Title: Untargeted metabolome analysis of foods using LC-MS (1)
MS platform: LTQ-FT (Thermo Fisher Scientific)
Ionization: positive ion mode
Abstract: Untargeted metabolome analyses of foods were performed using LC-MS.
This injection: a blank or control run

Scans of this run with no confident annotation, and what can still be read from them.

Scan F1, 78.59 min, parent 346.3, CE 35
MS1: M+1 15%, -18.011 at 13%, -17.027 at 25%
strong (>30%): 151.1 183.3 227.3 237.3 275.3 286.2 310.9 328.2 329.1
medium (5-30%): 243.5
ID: Tentative composition C18H36NO5+. This spectrum alone may not be enough to confirm it.

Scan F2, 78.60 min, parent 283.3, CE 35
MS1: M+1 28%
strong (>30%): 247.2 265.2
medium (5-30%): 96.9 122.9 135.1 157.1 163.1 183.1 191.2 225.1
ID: Tentative composition C18H35O2+. This spectrum alone may not be enough to confirm it.

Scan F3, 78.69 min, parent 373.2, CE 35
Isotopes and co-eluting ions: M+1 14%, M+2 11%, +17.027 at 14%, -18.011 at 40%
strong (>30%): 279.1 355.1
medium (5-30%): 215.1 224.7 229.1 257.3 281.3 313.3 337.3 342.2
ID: Tentative composition C23H33O4+. This spectrum alone may not be enough to confirm it.

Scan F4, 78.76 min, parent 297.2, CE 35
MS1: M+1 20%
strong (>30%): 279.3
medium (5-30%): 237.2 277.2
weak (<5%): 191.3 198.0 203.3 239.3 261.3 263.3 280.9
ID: Tentative composition C18H33O3+. This scan alone may not settle the call.

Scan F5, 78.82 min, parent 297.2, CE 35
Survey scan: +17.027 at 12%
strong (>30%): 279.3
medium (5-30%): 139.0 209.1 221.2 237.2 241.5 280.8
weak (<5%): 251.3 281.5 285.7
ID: Tentative composition C18H33O3+. This scan alone may not settle the call.

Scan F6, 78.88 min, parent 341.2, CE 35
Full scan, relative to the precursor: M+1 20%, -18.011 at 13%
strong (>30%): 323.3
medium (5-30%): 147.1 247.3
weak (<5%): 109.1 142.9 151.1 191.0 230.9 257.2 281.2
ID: Tentative composition C23H33O2+. This spectrum alone may not be enough to confirm it.

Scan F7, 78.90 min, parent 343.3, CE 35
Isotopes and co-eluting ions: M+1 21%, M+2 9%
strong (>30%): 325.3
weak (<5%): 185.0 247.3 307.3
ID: Tentative composition C20H39O2S+. This spectrum alone may not be enough to confirm it.

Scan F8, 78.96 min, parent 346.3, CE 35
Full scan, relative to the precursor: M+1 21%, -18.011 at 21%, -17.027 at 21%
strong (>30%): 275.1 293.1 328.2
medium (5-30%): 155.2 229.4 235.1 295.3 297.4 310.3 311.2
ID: Tentative composition C18H36NO5+. This spectrum alone may not be enough to confirm it.

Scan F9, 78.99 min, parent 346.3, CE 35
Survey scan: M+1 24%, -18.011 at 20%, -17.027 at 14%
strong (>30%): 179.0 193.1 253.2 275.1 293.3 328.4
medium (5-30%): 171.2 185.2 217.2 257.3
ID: Tentative composition C18H36NO5+. This spectrum alone may not be enough to confirm it.

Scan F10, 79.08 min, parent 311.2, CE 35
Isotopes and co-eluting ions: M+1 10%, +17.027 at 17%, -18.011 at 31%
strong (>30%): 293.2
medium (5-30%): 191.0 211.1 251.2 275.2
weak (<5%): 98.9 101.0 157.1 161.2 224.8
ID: Tentative composition C18H31O4+. This spectrum alone may not be enough to confirm it.

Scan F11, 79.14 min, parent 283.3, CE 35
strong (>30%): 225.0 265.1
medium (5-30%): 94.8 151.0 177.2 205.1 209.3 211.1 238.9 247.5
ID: Tentative composition C18H35O2+. This spectrum alone may not be enough to confirm it.

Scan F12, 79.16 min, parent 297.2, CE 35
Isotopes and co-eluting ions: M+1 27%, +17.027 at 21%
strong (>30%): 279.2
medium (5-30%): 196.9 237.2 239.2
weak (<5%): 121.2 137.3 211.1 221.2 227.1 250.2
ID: Tentative composition C18H33O3+. This scan alone may not settle the call.

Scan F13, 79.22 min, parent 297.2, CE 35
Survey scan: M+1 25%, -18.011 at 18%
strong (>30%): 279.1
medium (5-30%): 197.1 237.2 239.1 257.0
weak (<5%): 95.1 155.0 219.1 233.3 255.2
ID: Tentative composition C18H33O3+. This scan alone may not settle the call.

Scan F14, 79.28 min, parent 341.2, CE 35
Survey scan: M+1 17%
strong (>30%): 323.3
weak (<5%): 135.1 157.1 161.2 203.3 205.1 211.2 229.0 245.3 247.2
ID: Tentative composition C23H33O2+. This spectrum alone may not be enough to confirm it.

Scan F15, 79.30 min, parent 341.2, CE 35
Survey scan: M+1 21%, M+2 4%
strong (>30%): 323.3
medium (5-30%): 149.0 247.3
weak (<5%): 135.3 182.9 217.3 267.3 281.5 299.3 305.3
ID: Tentative composition C23H33O2+. This spectrum alone may not be enough to confirm it.

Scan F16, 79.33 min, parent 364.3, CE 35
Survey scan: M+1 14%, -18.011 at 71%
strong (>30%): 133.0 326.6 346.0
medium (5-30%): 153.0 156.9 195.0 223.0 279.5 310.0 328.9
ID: Tentative composition C18H38NO6+. This spectrum alone may not be enough to confirm it.

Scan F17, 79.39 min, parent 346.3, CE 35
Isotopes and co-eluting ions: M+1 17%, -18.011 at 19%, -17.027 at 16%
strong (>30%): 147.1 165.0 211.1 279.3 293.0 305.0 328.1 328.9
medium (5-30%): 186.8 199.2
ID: Tentative composition C18H36NO5+. This spectrum alone may not be enough to confirm it.

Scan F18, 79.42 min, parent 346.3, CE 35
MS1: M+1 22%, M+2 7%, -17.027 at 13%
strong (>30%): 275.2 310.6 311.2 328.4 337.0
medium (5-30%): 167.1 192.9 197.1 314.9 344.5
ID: Tentative composition C18H36NO5+. This spectrum alone may not be enough to confirm it.

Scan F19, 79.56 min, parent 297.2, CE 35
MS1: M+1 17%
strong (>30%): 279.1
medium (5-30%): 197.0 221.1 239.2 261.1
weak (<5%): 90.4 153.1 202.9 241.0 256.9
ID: Tentative composition C18H33O3+. This spectrum alone may not be enough to confirm it.

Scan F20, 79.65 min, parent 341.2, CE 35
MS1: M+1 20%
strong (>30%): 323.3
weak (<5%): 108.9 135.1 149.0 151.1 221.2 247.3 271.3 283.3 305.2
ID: Tentative composition C23H33O2+. This spectrum alone may not be enough to confirm it.

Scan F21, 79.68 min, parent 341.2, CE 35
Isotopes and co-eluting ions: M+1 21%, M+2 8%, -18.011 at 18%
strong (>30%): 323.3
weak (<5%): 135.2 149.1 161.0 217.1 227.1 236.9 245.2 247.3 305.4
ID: Tentative composition C23H33O2+. This spectrum alone may not be enough to confirm it.

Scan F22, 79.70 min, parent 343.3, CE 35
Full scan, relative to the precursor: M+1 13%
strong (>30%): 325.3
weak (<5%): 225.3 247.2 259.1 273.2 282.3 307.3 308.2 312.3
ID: Tentative composition C20H39O2S+. This spectrum alone may not be enough to confirm it.

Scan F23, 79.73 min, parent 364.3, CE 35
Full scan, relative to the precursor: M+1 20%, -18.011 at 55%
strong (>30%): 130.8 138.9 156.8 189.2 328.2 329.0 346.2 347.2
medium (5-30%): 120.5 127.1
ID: Tentative composition C18H38NO6+. This spectrum alone may not be enough to confirm it.

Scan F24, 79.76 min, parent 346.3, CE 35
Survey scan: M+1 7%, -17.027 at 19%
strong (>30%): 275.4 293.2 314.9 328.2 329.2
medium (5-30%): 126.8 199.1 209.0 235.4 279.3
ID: Tentative composition C18H36NO5+. This spectrum alone may not be enough to confirm it.

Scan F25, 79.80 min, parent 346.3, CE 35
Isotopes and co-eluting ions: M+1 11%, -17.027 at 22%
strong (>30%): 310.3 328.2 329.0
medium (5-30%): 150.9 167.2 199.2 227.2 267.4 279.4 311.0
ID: Tentative composition C18H36NO5+. This spectrum alone may not be enough to confirm it.

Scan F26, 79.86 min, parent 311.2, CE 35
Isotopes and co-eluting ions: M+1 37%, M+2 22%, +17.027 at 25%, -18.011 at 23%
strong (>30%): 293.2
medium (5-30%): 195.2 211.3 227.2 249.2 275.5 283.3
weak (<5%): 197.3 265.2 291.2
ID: Tentative composition C18H31O4+. This spectrum alone may not be enough to confirm it.

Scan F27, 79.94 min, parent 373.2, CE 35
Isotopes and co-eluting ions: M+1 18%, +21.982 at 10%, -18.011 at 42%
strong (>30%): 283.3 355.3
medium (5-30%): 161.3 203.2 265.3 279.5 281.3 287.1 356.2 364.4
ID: Tentative composition C23H33O4+. This spectrum alone may not be enough to confirm it.

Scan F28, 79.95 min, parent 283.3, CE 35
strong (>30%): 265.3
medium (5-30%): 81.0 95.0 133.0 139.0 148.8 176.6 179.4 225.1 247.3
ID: Tentative composition C18H35O2+. This spectrum alone may not be enough to confirm it.

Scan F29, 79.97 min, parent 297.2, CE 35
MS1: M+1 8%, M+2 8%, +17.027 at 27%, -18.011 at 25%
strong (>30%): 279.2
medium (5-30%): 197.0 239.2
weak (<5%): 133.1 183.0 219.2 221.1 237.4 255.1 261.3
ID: Tentative composition C18H33O3+. This spectrum alone may not be enough to confirm it.

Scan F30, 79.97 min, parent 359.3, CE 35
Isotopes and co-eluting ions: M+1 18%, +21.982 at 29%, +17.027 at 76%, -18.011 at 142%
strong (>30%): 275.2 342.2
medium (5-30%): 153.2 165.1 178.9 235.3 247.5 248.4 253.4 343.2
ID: Tentative composition C23H35O3+. This spectrum alone may not be enough to confirm it.

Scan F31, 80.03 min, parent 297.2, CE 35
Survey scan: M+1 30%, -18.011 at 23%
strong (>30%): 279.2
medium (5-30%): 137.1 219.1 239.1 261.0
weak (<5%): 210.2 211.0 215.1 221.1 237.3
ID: Tentative composition C18H33O3+. This spectrum alone may not be enough to confirm it.

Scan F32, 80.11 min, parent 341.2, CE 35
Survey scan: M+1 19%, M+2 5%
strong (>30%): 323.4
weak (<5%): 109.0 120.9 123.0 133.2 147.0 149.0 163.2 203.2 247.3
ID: Tentative composition C23H33O2+. This spectrum alone may not be enough to confirm it.

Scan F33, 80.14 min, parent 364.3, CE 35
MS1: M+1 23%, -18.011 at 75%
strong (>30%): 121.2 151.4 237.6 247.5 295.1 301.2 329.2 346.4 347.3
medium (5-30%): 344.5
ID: Tentative composition C18H38NO6+. This spectrum alone may not be enough to confirm it.

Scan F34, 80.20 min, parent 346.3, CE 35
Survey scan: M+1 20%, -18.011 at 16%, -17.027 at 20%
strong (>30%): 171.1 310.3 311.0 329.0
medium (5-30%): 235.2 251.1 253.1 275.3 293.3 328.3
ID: Tentative composition C18H36NO5+. This spectrum alone may not be enough to confirm it.
